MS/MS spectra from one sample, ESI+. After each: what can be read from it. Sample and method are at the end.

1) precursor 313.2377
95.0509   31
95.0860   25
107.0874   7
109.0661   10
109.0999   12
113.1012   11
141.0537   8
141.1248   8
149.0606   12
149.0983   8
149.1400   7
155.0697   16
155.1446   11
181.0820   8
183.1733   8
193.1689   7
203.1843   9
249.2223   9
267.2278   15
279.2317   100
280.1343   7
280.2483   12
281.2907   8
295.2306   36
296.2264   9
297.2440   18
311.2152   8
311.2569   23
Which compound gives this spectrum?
Ion formula C18H33O4+; adduct and structure open. Elutes at 491 s.

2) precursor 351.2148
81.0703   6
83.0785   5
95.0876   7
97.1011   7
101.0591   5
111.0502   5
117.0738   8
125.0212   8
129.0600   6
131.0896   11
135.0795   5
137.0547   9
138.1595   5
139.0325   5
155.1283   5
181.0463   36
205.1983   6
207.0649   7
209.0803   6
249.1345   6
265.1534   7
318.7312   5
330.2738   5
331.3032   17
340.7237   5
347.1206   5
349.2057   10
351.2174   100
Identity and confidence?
Tentative composition C18H32NaO5+. This spectrum alone may not be enough to confirm it. Elutes at 491 s.

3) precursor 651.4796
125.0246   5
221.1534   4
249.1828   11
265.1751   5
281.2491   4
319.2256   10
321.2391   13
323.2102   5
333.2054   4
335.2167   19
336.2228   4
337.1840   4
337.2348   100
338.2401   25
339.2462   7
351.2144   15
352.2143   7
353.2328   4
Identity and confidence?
Tentative composition C36H68NaO8+. Elutes at 491 s.
Peak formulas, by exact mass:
125.0246 C6H5O3+
249.1828 C14H26NaO2+
281.2491 C18H33O2+
321.2391 C18H34NaO3+
337.1840 C15H29O8+
337.2348 C18H34NaO4+
351.2144 C18H32NaO5+

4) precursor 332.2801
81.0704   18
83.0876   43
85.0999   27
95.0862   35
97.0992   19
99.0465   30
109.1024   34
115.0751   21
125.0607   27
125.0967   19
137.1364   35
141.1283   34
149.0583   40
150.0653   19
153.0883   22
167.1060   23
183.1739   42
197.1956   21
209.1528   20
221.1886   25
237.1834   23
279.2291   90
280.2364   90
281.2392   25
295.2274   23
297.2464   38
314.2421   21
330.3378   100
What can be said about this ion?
Tentative composition C18H38NO4+. This scan alone may not settle the call. Elutes at 492 s.

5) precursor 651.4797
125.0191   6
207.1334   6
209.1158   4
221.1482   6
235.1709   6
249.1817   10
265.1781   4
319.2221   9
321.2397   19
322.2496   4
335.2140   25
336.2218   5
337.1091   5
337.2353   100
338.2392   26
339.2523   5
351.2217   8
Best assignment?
Tentative composition C36H68NaO8+. Elutes at 492 s.
Peak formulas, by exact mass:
209.1158 C10H18NaO3+
235.1709 C15H23O2+
249.1817 C14H26NaO2+
265.1781 C14H26NaO3+
321.2397 C18H34NaO3+

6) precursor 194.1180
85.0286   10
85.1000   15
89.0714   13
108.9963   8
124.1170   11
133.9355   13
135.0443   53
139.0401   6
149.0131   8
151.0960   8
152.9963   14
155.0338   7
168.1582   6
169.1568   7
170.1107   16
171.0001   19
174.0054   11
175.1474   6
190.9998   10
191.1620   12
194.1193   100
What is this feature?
Tentative composition C11H16NO2+. Elutes at 492 s.

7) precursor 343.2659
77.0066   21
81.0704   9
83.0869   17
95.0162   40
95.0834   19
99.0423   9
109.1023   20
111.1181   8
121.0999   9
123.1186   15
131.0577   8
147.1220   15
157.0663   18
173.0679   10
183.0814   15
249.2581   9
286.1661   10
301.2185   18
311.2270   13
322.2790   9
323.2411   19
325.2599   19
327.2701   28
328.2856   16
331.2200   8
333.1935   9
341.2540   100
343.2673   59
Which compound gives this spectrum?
Neutral losses: C3H6 to 301.2185. Low-mass fragments fit 111.1181 C8H15+, 109.1023 C8H13+, 83.0869 C6H11+, 81.0704 C6H9+. Elutes at 493 s.

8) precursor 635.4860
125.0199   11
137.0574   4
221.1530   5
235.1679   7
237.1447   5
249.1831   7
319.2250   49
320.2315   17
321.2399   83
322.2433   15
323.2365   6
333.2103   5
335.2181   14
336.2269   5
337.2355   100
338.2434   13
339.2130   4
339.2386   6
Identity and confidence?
Formula candidates: C33H67N2O9+ (97% of fragment height). Elutes at 494 s.

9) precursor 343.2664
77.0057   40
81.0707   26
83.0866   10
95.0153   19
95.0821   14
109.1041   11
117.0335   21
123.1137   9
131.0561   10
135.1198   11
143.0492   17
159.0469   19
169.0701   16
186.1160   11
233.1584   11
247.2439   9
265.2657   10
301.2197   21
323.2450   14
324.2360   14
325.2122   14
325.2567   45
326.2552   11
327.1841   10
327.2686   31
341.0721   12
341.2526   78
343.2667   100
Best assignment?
Neutral losses: H2O to 325.2567, C3H6 to 301.2197. Low-mass fragments fit 83.0866 C6H11+, 81.0707 C6H9+. Formula candidates: C20H39O2S+ (58% of fragment height). Elutes at 495 s.

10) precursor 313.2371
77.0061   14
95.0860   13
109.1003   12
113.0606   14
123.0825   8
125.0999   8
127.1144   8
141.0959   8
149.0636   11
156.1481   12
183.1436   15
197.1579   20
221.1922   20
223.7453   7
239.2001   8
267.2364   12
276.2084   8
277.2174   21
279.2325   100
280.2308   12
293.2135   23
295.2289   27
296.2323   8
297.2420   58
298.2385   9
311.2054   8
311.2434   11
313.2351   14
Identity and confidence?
Ion formula C18H33O4+; adduct and structure open. Elutes at 495 s.

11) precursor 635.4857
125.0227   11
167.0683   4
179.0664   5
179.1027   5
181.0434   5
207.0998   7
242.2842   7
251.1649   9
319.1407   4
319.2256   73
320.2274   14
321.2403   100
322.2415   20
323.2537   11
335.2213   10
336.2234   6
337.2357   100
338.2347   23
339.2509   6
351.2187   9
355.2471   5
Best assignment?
Formula candidates: C33H67N2O9+ (90% of fragment height). Elutes at 495 s.

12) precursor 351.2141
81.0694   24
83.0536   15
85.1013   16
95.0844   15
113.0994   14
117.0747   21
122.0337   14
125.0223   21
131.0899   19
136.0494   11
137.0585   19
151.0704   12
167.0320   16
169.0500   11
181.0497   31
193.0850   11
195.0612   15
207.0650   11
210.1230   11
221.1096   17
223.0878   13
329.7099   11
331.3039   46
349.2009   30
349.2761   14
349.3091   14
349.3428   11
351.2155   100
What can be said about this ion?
Tentative composition C18H32NaO5+. This spectrum alone may not be enough to confirm it. Elutes at 496 s.

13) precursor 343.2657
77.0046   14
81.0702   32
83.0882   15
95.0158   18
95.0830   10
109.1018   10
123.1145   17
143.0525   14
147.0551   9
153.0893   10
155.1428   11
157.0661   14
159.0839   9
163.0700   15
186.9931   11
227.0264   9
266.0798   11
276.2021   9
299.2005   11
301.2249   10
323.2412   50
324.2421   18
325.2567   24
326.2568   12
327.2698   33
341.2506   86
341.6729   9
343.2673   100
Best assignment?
Neutral losses: H2O to 325.2567. Low-mass fragments fit 109.1018 C8H13+, 81.0702 C6H9+. Elutes at 496 s.

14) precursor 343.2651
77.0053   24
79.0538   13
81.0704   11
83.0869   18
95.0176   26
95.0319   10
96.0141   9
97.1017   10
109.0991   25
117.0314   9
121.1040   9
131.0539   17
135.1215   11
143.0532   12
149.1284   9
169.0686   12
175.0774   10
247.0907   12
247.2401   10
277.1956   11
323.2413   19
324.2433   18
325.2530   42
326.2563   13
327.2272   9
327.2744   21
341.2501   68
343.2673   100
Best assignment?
Neutral losses: H2O to 325.2530. Low-mass fragments fit 97.1017 C7H13+, 83.0869 C6H11+, 81.0704 C6H9+. Elutes at 496 s.

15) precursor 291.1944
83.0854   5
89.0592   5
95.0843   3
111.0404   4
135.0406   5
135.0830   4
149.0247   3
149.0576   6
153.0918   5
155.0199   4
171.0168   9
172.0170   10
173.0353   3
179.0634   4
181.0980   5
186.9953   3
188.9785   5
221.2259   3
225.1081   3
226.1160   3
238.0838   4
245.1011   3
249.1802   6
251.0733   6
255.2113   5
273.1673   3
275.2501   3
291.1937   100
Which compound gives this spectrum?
Low-mass fragments fit 89.0592 C4H9O2+, 83.0854 C6H11+. Possible markers: 89.0592 (polyethylene glycol unit). Elutes at 497 s.

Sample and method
MS platform: maXis
Run details: run type: blank
Study: CalTech murine model autism study 2nd set
